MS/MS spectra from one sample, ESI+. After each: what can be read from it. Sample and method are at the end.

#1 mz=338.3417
    156.1378 32.5 <C9H18NO+ (loss of C13H26)>
    149.1308 33.8
    142.1238 36.3
    139.1117 35.7 <C9H15O+ (loss of C13H29N)>
    135.1159 52.3 <C10H15+>
    125.0968 31.0 <C8H13O+>
    121.1026 43.8
    114.0920 53.3 <C6H12NO+>
    111.0795 41.0 <C7H11O+>
    109.1014 69.4 <C8H13+>
    107.0874 47.6
    100.0765 40.6 <C5H10NO+>
    97.1012 100.0 <C7H13+>
    97.0651 45.9 <C6H9O+>
    95.0858 92.2 <C7H11+>
    93.0706 41.8 <C7H9+>
    83.0864 80.5 <C6H11+>
    81.0708 59.6 <C6H9+>
C22H44NO+; most likely C22H43NO as [M+H]+. No structure assigned. Class: Fatty Acyls. Confidence 0.94. Eluted at 6.3 min.

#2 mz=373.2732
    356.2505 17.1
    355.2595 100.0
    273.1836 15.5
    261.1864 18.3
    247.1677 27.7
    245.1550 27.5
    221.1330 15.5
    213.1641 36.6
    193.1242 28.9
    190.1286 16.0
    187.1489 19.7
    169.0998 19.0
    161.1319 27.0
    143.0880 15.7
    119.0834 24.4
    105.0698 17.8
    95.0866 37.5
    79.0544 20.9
Composition C24H37O3+; not identified further. Eluted at 5.6 min.

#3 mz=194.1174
    194.1138 4.4
    179.9663 5.7
    167.1518 3.9
    152.9353 6.2
    137.0801 3.2
    136.9535 4.3
    136.0468 15.1
    135.1417 3.4
    135.0434 100.0 <C8H7O2+ (loss of C3H9N)>
    134.9593 3.3
    124.9995 7.4
    107.9597 4.6
    107.0498 25.4 <C7H7O+ (loss of C4H9NO)>
    105.0687 5.5
    104.9997 4.0
    99.0615 4.6
    88.0167 4.7
    84.9609 4.3
Composition C11H16NO2+; not identified further. This scan alone may not settle the call. Confidence 0.97. Eluted at 5.0 min.

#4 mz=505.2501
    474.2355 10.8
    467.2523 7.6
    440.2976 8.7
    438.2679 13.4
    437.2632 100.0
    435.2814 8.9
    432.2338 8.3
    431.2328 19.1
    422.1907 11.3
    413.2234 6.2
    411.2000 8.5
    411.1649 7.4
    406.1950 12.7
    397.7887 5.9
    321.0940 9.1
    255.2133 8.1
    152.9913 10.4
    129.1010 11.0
Best ion formula, uncertain: C25H37N4O5S+. This scan alone may not settle the call. Much of the strong signal is not assigned to this ion. Eluted at 6.0 min.

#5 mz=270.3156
    270.3156 100.0 <C18H40N+ precursor>
    192.9145 0.8
    187.2286 3.7
    186.2218 22.6 <C12H28N+ (loss of C6H12)>
    185.9702 0.7
    184.2052 0.9
    174.9000 0.5
    143.0545 0.6
    137.1355 0.5
    134.9684 0.7
    109.0993 0.6
    102.1273 2.4 <C6H16N+ (loss of C12H24)>
    85.1000 1.1
Composition C18H40N+; not identified further. This scan alone may not settle the call. Confidence 0.97. Eluted at 5.4 min.

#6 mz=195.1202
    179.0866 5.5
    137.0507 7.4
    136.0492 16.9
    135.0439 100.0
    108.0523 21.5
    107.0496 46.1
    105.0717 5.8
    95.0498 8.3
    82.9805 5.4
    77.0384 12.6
Composition C11H16NO2+; not identified further. What was isolated is the M+1 isotope of that ion. Confidence 0.95. Eluted at 5.3 min.

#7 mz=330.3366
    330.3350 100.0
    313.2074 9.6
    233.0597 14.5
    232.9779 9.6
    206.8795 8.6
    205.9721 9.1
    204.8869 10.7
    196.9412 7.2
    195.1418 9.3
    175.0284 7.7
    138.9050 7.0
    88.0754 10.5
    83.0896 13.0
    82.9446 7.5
Best ion formula, uncertain: C20H44NO2+. This scan alone may not settle the call. Eluted at 5.8 min.

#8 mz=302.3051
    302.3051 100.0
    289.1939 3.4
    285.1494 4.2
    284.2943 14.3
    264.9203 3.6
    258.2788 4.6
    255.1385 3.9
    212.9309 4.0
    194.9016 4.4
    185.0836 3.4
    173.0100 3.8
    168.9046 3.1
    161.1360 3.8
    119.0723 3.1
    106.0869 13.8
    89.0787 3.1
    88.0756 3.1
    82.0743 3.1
C18H40NO2+; most likely C18H39NO2 as [M+H]+. No structure assigned. Eluted at 5.1 min.

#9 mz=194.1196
    194.1163 10.2 <C11H16NO2+ precursor>
    192.1337 6.4
    192.1009 4.7
    172.0051 7.6
    157.1017 4.8
    154.9427 7.2
    149.0474 6.4
    136.0419 7.9
    135.0432 100.0 <C8H7O2+ (loss of C3H9N)>
    132.9306 7.4
    118.9135 6.2
    107.0489 56.2 <C7H7O+ (loss of C4H9NO)>
    98.0618 10.9
    77.0389 13.5 <C6H5+ (loss of C5H11NO2)>
Best ion formula, uncertain: C11H16NO2+. Confidence 0.79. Eluted at 5.0 min.

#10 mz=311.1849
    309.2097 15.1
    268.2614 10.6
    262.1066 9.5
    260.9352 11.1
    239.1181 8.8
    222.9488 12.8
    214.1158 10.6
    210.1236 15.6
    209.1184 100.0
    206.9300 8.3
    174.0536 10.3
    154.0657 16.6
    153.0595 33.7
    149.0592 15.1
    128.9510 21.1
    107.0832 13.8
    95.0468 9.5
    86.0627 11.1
Composition C17H27O5+; not identified further. This scan alone may not settle the call. Much of the strong signal is not assigned to this ion. Eluted at 5.1 min.

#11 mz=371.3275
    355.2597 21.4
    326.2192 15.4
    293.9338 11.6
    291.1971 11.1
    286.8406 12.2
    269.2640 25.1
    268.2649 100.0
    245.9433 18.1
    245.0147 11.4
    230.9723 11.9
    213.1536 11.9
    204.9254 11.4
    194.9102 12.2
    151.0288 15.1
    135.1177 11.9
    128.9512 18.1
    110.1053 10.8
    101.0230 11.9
Best ion formula, uncertain: C21H43N2O3+. Much of the strong signal is not assigned to this ion. Eluted at 5.3 min.

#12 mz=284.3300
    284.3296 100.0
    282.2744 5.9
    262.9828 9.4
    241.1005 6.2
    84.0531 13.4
Best ion formula, uncertain: C19H42N+. This scan alone may not settle the call. Eluted at 6.2 min.

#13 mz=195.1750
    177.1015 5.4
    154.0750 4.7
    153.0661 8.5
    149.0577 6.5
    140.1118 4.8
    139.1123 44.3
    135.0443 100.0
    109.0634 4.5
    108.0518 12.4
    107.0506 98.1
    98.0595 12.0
Composition C13H23O+; not identified further. This scan alone may not settle the call. Eluted at 6.2 min.

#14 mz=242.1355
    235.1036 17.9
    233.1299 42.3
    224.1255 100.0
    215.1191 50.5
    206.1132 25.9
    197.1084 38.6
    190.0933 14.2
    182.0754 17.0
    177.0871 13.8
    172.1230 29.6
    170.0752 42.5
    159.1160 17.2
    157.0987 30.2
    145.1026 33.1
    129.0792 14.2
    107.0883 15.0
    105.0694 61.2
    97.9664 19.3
Precursor loses H2O to 224.1255, 2 H2O to 206.1132. Formula: undetermined. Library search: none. Eluted at 4.9 min.

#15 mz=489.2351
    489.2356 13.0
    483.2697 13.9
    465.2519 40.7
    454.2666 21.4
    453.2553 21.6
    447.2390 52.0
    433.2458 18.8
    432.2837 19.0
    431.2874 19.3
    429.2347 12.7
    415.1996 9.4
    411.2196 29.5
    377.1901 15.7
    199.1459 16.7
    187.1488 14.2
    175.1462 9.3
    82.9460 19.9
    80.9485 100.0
Formula: undetermined. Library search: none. Eluted at 4.9 min.

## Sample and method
Source given for the study: multiple bacteria species
MS platform: maXis
Method: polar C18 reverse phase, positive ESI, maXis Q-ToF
Strain: Acidaminococcus sp. D21
Extract: methanol
Time: 72 h anaerobic incubation
Material: bacterial culture
Medium: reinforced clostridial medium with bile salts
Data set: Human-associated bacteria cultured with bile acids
